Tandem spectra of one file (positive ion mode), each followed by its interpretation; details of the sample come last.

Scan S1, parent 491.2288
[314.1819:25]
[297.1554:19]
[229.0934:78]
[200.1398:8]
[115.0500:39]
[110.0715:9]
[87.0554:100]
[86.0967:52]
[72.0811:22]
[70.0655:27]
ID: Fragments: 229.0934 C8H13N4O4+, 87.0554 C3H7N2O+, 86.0967 C5H12N+. Best ion formula, uncertain: C19H35N6O7S+. (p = 0.77). Retention time: 1.7 min.

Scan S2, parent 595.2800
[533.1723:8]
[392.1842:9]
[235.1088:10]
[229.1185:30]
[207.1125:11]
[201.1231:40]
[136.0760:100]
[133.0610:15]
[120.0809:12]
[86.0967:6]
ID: Fragments with one fitting formula: 136.0760 C8H10NO+, 120.0809 C8H10N+, 86.0967 C5H12N+. Commonly read as 136.0760 (tyrosine immonium), though other structures fit. Candidate ion formulas, none certain: C36H39N2O6+ 0.21. Retention time: 1.4 min.

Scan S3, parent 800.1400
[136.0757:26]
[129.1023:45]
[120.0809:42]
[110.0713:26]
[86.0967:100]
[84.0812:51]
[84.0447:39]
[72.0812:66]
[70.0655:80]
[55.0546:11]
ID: Fragments with one fitting formula: 120.0809 C8H10N+, 86.0967 C5H12N+, 84.0812 C5H10N+, 72.0812 C4H10N+, 70.0655 C4H8N+. Commonly read as 120.0809 (phenylalanine immonium), 86.0967 (leucine or isoleucine immonium), 84.0812 (lysine or pipecolate immonium), though other structures fit. Retention time: 5.3 min.

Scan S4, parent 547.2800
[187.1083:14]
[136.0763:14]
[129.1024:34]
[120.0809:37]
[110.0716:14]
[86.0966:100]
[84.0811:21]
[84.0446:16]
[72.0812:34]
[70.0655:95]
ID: Best ion formula, uncertain: C23H40N5O10+. What was isolated is the M+1 isotope of that ion. (p = 0.66). Retention time: 2.7 min.

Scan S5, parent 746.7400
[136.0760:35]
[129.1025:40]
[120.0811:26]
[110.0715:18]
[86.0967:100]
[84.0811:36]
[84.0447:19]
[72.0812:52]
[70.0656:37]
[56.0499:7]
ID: Fragments with one fitting formula: 136.0760 C8H10NO+, 86.0967 C5H12N+, 84.0811 C5H10N+, 72.0812 C4H10N+, 70.0656 C4H8N+. Commonly read as 136.0760 (tyrosine immonium), 86.0967 (leucine or isoleucine immonium), 84.0811 (lysine or pipecolate immonium), though other structures fit. Retention time: 5.2 min.

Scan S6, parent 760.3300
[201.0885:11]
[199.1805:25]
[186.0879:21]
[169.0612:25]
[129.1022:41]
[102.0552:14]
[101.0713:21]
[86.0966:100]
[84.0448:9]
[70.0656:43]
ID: Fragments with one fitting formula: 169.0612 C7H9N2O3+, 102.0552 C4H8NO2+, 101.0713 C4H9N2O+, 86.0966 C5H12N+, 70.0656 C4H8N+. Commonly read as 86.0966 (leucine or isoleucine immonium), 70.0656 (proline immonium), though other structures fit. Retention time: 2.1 min.

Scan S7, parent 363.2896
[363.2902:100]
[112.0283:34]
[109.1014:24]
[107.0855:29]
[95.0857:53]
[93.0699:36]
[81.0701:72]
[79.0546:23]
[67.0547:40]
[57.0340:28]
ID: Fragments: 95.0857 C7H11+, 81.0701 C6H9+, 67.0547 C5H7+. Likely formula C23H40O4 ([M+H-H2O]+, ion C23H39O3+). (p = 0.73). Retention time: 7.5 min.

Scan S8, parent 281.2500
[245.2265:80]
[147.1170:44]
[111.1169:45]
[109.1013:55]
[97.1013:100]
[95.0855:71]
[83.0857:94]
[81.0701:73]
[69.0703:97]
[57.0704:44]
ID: Assigned ions: 97.1013 C7H13+, 83.0857 C6H11+, 69.0703 C5H9+. Best ion formula, uncertain: C18H33O2+. (p = 0.80). Retention time: 7.2 min.

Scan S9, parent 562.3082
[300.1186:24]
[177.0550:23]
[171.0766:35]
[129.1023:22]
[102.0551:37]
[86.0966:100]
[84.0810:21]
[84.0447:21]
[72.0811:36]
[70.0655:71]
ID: Fragments: 102.0551 C4H8NO2+, 86.0966 C5H12N+, 70.0655 C4H8N+. Best ion formula, uncertain: C24H44N5O10+. (p = 0.67). Retention time: 2.8 min.

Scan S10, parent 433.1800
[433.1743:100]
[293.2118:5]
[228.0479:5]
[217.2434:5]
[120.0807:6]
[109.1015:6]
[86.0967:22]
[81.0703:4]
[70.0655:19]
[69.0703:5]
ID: Fragments with one fitting formula: 120.0807 C8H10N+, 109.1015 C8H13+, 86.0967 C5H12N+, 70.0655 C4H8N+, 69.0703 C5H9+. Commonly read as 120.0807 (phenylalanine immonium), 86.0967 (leucine or isoleucine immonium), 70.0655 (proline immonium), though other structures fit. Candidate ion formulas, none certain: C22H29N2O5S+ 0.27. Retention time: 4.0 min.

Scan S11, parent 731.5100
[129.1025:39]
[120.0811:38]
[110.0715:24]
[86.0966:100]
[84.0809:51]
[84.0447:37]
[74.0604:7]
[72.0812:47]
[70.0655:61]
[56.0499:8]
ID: Fragments with one fitting formula: 120.0811 C8H10N+, 86.0966 C5H12N+, 84.0809 C5H10N+, 72.0812 C4H10N+, 70.0655 C4H8N+. Commonly read as 120.0811 (phenylalanine immonium), 86.0966 (leucine or isoleucine immonium), 84.0809 (lysine or pipecolate immonium), though other structures fit. Retention time: 4.6 min.

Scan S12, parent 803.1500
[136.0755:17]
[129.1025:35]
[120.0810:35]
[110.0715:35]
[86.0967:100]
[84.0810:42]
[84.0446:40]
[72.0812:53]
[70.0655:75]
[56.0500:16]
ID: Fragments with one fitting formula: 86.0967 C5H12N+, 84.0810 C5H10N+, 84.0446 C4H6NO+, 72.0812 C4H10N+, 70.0655 C4H8N+. Commonly read as 86.0967 (leucine or isoleucine immonium), 84.0810 (lysine or pipecolate immonium), 84.0446 (glutamate or glutamine fragment), though other structures fit. Retention time: 5.3 min.

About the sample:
Organism: Mus musculus
MS platform: Q Exactive
Study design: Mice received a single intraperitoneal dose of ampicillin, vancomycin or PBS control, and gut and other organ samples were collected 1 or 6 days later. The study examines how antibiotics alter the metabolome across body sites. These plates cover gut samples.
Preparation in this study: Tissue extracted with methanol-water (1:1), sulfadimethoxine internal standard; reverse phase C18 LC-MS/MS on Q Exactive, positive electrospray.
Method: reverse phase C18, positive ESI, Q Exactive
Extract: methanol-water (1:1)
Material: ileum
Project: ABX 3D Mouse Plates 1-16
MassIVE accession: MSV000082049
